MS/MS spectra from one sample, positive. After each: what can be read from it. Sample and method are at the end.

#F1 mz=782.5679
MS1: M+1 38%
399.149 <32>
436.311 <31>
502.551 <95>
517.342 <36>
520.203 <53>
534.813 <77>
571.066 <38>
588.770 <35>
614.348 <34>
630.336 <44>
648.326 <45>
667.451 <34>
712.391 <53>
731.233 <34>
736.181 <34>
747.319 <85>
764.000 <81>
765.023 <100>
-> Best ion formula, uncertain: C44H81NO8P+. This scan alone may not settle the call. Much of the strong signal is not assigned to this ion. Retention time: 5318 s. Energy setting: 35.

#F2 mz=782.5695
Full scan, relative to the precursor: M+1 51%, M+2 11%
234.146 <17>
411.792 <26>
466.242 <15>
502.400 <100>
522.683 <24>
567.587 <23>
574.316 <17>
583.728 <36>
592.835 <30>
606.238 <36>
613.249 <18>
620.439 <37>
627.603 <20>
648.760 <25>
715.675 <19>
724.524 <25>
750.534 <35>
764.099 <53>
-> A weak lead: PC 36:4, C44H80NO8P, [M+H]+. Much of the strong signal is not assigned to this ion. Retention time: 5320 s. Energy setting: 35.

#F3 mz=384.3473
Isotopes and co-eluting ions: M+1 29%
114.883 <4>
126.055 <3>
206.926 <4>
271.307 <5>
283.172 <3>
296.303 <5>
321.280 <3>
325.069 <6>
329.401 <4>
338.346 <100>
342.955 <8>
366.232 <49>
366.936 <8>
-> Best ion formula, uncertain: C23H46NO3+. Retention time: 5322 s. Energy setting: 35.

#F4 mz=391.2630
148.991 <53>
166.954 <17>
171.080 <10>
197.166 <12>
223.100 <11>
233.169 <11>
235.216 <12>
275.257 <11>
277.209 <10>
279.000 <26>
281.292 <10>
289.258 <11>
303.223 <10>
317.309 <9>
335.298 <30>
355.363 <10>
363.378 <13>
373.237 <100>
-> Not annotated. The spectrum may be mixed. Retention time: 5323 s. Energy setting: 35.

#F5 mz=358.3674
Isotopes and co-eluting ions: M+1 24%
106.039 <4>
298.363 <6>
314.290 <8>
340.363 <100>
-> Best ion formula, uncertain: C22H48NO2+. Much of the strong signal is not assigned to this ion. Retention time: 5324 s. Energy setting: 35.

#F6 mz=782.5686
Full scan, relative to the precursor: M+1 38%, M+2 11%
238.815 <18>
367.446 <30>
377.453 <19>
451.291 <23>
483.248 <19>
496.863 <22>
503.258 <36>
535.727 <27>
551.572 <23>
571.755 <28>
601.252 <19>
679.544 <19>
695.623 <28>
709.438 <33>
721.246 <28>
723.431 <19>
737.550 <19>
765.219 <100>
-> Best ion formula, uncertain: C44H81NO8P+. Much of the strong signal is not assigned to this ion. Retention time: 5325 s. Energy setting: 35.

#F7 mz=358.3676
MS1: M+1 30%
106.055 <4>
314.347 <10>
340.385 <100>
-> Best ion formula, uncertain: C22H48NO2+. Much of the strong signal is not assigned to this ion. Retention time: 5326 s. Energy setting: 35.

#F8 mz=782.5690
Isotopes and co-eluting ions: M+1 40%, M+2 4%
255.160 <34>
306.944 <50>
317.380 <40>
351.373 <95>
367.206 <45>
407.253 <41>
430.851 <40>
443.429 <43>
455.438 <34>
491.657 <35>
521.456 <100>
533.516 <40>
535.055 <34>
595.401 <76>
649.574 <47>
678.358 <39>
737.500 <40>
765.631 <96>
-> Likely the lipid PC 36:4 (C44H80NO8P, [M+H]+). Retention time: 5327 s. Energy setting: 35.

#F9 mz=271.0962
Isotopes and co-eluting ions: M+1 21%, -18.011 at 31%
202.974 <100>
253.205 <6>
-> Composition C16H15O4+; not identified further. This scan alone may not settle the call. Much of the strong signal is not assigned to this ion. Retention time: 5341 s. Energy setting: 35.

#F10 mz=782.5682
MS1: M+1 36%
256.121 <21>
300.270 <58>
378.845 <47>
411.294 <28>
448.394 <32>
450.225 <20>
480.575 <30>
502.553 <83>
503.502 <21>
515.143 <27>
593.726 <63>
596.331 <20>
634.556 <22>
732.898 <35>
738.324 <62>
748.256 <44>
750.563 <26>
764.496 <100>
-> Best ion formula, uncertain: C44H81NO8P+. Much of the strong signal is not assigned to this ion. Retention time: 5343 s. Energy setting: 35.

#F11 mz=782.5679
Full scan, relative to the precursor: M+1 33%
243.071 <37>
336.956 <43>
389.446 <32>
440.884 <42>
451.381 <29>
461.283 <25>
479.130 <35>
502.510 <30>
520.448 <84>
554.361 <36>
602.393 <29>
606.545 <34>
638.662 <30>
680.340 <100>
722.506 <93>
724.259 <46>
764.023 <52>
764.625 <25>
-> Best ion formula, uncertain: C44H81NO8P+. This scan alone may not settle the call. Much of the strong signal is not assigned to this ion. Retention time: 5344 s. Energy setting: 35.

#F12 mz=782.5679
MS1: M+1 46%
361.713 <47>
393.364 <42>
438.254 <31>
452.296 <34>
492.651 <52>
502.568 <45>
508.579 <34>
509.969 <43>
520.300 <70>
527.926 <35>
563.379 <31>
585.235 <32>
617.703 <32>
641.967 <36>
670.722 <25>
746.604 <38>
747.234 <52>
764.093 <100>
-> Best ion formula, uncertain: C44H81NO8P+. This scan alone may not settle the call. Much of the strong signal is not assigned to this ion. Retention time: 5347 s. Energy setting: 35.

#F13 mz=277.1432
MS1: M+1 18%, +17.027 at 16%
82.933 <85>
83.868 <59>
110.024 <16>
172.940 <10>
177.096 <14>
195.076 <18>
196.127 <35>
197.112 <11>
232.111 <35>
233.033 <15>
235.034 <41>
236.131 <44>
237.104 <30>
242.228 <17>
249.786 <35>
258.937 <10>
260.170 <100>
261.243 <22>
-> Best ion formula, uncertain: C16H21O4+. This ion alone may not settle the call. Much of the strong signal is not assigned to this ion. Retention time: 5348 s. Energy setting: 35.

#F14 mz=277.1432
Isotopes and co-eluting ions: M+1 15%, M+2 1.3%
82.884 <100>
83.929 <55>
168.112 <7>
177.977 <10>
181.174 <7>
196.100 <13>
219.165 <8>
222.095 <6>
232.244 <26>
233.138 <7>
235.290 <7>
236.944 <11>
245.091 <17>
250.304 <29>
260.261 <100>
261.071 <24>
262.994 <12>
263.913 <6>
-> Best ion formula, uncertain: C16H21O4+. This ion alone may not settle the call. Much of the strong signal is not assigned to this ion. Retention time: 5349 s. Energy setting: 35.

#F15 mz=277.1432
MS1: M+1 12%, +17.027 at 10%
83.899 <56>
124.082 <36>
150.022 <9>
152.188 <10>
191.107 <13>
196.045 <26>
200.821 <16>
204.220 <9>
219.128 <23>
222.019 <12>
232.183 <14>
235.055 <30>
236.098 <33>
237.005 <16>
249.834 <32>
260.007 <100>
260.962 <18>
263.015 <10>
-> Best ion formula, uncertain: C16H21O4+. This ion alone may not settle the call. Much of the strong signal is not assigned to this ion. Retention time: 5352 s. Energy setting: 35.

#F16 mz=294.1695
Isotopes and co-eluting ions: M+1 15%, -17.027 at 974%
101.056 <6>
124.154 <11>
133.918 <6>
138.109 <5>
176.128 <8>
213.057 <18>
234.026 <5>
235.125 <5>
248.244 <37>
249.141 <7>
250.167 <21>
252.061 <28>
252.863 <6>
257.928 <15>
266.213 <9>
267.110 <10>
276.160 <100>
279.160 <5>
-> Composition C16H24NO4+; not identified further. Much of the strong signal is not assigned to this ion. Retention time: 5352 s. Energy setting: 35.

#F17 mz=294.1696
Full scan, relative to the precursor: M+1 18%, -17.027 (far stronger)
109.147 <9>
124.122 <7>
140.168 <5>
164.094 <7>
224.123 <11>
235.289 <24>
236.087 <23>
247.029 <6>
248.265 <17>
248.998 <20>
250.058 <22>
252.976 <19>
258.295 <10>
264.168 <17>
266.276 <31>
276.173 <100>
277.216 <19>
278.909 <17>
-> Composition C16H24NO4+; not identified further. This scan alone may not settle the call. Much of the strong signal is not assigned to this ion. Retention time: 5356 s. Energy setting: 35.

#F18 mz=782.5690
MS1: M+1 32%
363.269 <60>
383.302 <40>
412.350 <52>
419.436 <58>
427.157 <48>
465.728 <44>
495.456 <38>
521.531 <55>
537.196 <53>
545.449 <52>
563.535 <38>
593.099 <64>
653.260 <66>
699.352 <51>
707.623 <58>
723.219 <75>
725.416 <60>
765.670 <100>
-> Best ion formula, uncertain: C44H81NO8P+. Much of the strong signal is not assigned to this ion. Retention time: 5361 s. Energy setting: 35.

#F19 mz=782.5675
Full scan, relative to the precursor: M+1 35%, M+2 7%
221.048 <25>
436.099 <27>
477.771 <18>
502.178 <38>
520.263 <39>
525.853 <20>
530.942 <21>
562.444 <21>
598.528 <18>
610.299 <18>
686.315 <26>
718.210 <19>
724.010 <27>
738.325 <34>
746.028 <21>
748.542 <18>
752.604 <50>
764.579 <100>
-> Best ion formula, uncertain: C44H81NO8P+. This scan alone may not settle the call. Much of the strong signal is not assigned to this ion. Retention time: 5369 s. Energy setting: 35.

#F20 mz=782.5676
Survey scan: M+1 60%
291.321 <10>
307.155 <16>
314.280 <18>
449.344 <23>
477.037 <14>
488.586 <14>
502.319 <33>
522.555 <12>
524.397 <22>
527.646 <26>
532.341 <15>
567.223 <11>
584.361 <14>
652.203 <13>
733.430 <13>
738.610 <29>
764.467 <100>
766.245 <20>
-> Best ion formula, uncertain: C44H81NO8P+. This scan alone may not settle the call. Much of the strong signal is not assigned to this ion. Retention time: 5371 s. Energy setting: 35.

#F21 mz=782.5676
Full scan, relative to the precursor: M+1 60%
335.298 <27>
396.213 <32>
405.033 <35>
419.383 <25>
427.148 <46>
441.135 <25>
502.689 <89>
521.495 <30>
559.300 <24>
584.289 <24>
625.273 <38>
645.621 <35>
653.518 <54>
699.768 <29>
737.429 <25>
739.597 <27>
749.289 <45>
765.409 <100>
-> Best ion formula, uncertain: C44H81NO8P+. This scan alone may not settle the call. Much of the strong signal is not assigned to this ion. Retention time: 5372 s. Energy setting: 35.

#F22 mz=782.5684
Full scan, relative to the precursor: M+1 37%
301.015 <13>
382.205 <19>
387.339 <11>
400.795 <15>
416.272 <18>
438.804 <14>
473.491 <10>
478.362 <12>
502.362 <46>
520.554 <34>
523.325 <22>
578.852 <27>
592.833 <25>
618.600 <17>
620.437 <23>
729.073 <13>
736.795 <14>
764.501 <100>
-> Best ion formula, uncertain: C44H81NO8P+. Retention time: 5373 s. Energy setting: 35.

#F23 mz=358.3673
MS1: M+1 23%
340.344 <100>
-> Best ion formula, uncertain: C22H48NO2+. This scan alone may not settle the call. Much of the strong signal is not assigned to this ion. Retention time: 5374 s. Energy setting: 35.

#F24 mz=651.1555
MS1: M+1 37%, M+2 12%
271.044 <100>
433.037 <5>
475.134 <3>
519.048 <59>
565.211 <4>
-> Ranked ion formulas (unconfirmed): C21H37N2O17P2+ 0.26. Retention time: 5375 s. Energy setting: 35.

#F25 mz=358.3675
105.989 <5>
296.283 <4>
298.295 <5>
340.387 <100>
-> Best ion formula, uncertain: C22H48NO2+. Much of the strong signal is not assigned to this ion. Retention time: 5385 s. Energy setting: 35.

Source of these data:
Listed for the study as a whole: Petroselinum crispum, blank sample
Mass spectrometer: LTQ-FT (Thermo Fisher Scientific)
Sample: cultivar: Paramount; treatment: greenhouse grown, 15N labeled; tissue: shoot; organism: Petroselinum crispum
Data set: LC-MS analysis of parsley
